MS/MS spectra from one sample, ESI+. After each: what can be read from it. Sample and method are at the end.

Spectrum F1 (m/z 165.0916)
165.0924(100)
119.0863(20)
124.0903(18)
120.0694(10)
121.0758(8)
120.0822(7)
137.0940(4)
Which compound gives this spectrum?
Neutral losses: CH3NO to 120.0694, CH2O2 to 119.0863. Small ions: 119.0863 C9H11+. No confident formula. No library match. It comes off at 11.1 min.

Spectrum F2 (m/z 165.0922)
165.0921(100) C10H13O2+ (precursor)
137.0959(15) C9H13O+ (CO lost)
125.0842(9)
83.0594(4)
107.0489(4) C7H7O+ (C3H6O lost)
119.0803(3)
Best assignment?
Tentative composition C10H13O2+. This scan alone may not settle the call. Estimated probability 0.77. It comes off at 11.1 min.
Chance of each structure for C10H12O2 [M+H]+: CC1=C2CCC(C)C=C2OC1=O 25%; CC1=C(C2CC2C=O)CCC1=O 9%; 2,3,4,6,7,8-hexahydronaphthalene-1,5-dione, O=C1CCCC2=C1CCCC2=O 7%; 2,7-dimethylocta-1,4,7-triene-3,6-dione, C=C(C)C(=O)C=CC(=O)C(=C)C 5%; something else 54%

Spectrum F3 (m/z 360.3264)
360.3263(100) C24H42NO+ (precursor)
105.0702(21) C8H9+
122.0961(21) C8H12N+
358.2948(9)
256.2682(4)
109.0919(3)
101.9718(2)
120.0811(2) C8H10N+
110.8976(2)
123.0976(2)
213.0924(2)
317.7216(2)
170.9728(2)
238.2523(2) C16H32N+
312.2132(2)
122.0624(2)
149.0260(2)
194.1621(2)
107.0867(2) C8H11+
231.0966(2)
95.0847(2) C7H11+
124.0609(2)
What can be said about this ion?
[M+H]+ of C24H41NO; probably C16 0 N-Acyl 2-phenylethylamine, CCCCCCCCCCCCCCCC(=O)NCCc1ccccc1 or a near isomer. Estimated probability 0.75. It comes off at 11.1 min.
Chance of each structure for C24H41NO [M+H]+: C16 0 N-Acyl 2-phenylethylamine, CCCCCCCCCCCCCCCC(=O)NCCc1ccccc1 43%; N-[(4-methylphenyl)methyl]hexadecanamide, CCCCCCCCCCCCCCCC(=O)NCc1ccc(C)cc1 4%; something else 53%

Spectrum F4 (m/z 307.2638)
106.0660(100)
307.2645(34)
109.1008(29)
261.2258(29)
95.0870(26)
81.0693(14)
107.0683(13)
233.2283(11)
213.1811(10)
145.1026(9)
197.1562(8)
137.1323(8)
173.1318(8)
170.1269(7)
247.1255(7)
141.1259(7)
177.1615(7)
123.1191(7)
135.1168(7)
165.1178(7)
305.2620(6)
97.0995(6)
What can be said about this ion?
Ion C20H35O2+, likely [M+H]+ of C20H34O2; structure open. Some main peaks are unassigned, so the spectrum may be mixed. It comes off at 11.2 min.

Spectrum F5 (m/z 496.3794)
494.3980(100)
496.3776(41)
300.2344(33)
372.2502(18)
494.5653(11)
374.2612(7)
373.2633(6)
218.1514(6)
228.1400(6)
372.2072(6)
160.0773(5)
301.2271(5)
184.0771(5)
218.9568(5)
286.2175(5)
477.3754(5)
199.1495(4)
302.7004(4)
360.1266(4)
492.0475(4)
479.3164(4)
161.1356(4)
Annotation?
Tentative composition C32H50NO3+. This scan alone may not settle the call. It comes off at 11.1 min.

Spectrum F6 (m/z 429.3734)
165.0917(100) C10H13O2+
427.3556(20)
166.0947(12)
429.3768(9) C29H49O2+ (precursor)
137.0970(6) C9H13O+
216.1380(5)
409.3577(4)
205.1195(4)
333.1572(3)
95.0870(2)
123.1157(2)
315.2662(2)
427.2923(2)
83.0852(2)
231.1521(2)
Annotation?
Ion formula C29H49O2+; adduct and structure open. This scan alone may not settle the call. Estimated probability 0.96. It comes off at 11.2 min.

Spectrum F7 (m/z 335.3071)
317.2974(100) C21H37N2+ (H2O lost)
335.3068(94) C21H39N2O+ (precursor)
318.3046(13) C21H38N2+•
213.1959(9) C12H25N2O+
317.2541(9)
122.0850(8)
222.0432(8)
121.0754(7) C7H9N2+
184.1683(7)
260.2391(7) C18H30N+ (C3H9NO lost)
135.0889(6)
162.1344(6)
191.1548(6) C12H19N2+
209.2158(6)
212.2121(6)
148.1163(5)
179.0122(5)
297.8784(5)
324.1962(5)
333.2597(5)
149.1096(4)
320.2349(4)
Identity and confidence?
Tentative composition C21H39N2O+. Estimated probability 0.63. It comes off at 11.1 min.

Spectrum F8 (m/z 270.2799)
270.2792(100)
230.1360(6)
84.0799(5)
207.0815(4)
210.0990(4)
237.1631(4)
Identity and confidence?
Tentative composition C17H36NO+. It comes off at 11.1 min.

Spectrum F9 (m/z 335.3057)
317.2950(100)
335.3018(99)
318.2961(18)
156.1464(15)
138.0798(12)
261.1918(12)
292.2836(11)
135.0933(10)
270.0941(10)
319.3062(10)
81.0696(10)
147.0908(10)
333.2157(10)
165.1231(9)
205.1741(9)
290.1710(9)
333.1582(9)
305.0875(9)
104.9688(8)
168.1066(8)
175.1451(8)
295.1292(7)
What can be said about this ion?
Neutral losses: H2O to 317.2950. Tentative formulas, best first: C21H39N2O+ 0.88. Top candidate: [M+H]+ of C21H38N2O. If C21H39N2O+: main product ions: 317.2950 C21H37N2+, 81.0696 C6H9+. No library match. It comes off at 11.2 min.

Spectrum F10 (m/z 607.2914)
607.2916(100) C36H39N4O5+ (precursor)
547.2717(19) C34H35N4O3+ (C2H4O2 lost)
548.2735(6)
505.2273(5) C31H29N4O3+
461.2344(5) C30H29N4O+
460.2277(4) C32H30NO2+
462.2376(4) C27H32N3O4+
447.2151(4) C28H31O5+
605.4377(4)
431.1896(3) C28H23N4O+
445.2026(3)
446.2131(3) C31H28NO2+
459.2224(2) C32H29NO2+•
519.2341(2) C36H29N3O+•
604.3715(2)
419.2209(2) C27H31O4+
433.2138(2) C26H29N2O4+
491.2051(2)
492.2491(2) C28H34N3O5+
432.1877(2)
533.2476(2) C34H33N2O4+ (C2H6N2O lost)
473.2373(1) C31H29N4O+
What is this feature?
Tentative composition C36H39N4O5+. Estimated probability 0.59. It comes off at 11.2 min.

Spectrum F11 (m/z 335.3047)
317.2948(100) C21H37N2+ (H2O lost)
335.3085(58) C21H39N2O+ (precursor)
318.2928(28)
136.1002(16) C8H12N2+•
333.2104(15)
316.6952(13)
135.0906(13)
123.0919(11) C7H11N2+
233.1199(10)
145.0798(10)
123.0593(9)
317.1897(9)
280.0553(9)
192.1603(9)
209.1087(8)
121.0782(8)
142.1214(7)
174.0879(7)
175.1511(7)
219.1678(6)
219.1824(6)
239.0997(6)
Annotation?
Tentative composition C21H39N2O+. This scan alone may not settle the call. Estimated probability 0.83. It comes off at 11.2 min.

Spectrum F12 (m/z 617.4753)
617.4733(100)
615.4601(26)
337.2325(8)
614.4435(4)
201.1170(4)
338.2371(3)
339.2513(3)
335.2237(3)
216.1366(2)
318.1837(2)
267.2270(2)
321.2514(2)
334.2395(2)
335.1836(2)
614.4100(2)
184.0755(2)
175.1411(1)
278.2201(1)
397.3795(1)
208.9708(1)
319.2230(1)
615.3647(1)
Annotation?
Tentative composition C36H66NaO6+. This scan alone may not settle the call. It comes off at 11.2 min.

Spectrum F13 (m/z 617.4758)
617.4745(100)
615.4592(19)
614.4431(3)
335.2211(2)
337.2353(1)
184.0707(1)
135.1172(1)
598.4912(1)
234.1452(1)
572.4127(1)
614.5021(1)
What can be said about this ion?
Ion C36H66NaO6+, likely [M+Na]+ of C36H66O6; structure open. It comes off at 11.2 min.

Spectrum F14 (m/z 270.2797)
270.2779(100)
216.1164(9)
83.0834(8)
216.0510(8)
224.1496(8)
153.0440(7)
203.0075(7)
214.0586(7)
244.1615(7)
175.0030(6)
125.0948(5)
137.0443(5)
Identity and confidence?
Tentative composition C17H36NO+. This scan alone may not settle the call. It comes off at 11.1 min.

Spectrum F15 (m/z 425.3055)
165.0908(100) C10H13O2+
425.3012(25) C28H41O3+ (precursor)
423.3622(24)
149.1329(24) C11H17+
167.0707(23) C9H11O3+
95.0845(21)
175.1472(17)
109.1013(14) C8H13+
203.1805(14) C15H23+
271.2418(13) C20H31+
133.1047(11)
191.1060(10) C12H15O2+
83.0870(9)
205.1258(9)
341.2856(9) C24H37O+ (C4H4O2 lost)
163.1139(9)
201.1614(9)
191.1759(9)
175.1134(9)
423.2815(9)
97.0659(8) C6H9O+
109.0643(8) C7H9O+
Best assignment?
Tentative composition C28H41O3+. Estimated probability 0.61. It comes off at 11.2 min.

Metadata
Species: Mus musculus
MS platform: maXis
Preparation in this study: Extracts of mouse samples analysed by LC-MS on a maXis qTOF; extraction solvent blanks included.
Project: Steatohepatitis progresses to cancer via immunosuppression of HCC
